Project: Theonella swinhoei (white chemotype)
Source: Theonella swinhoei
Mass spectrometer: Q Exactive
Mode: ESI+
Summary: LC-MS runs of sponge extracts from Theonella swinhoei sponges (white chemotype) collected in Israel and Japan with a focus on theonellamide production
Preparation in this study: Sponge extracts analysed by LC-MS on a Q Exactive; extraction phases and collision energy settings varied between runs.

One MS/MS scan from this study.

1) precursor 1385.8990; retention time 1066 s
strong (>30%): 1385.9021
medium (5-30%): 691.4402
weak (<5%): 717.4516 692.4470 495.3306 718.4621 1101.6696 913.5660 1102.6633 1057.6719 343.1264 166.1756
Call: Best ion formula, uncertain: C76H130NaO20+. This scan alone may not settle the call.
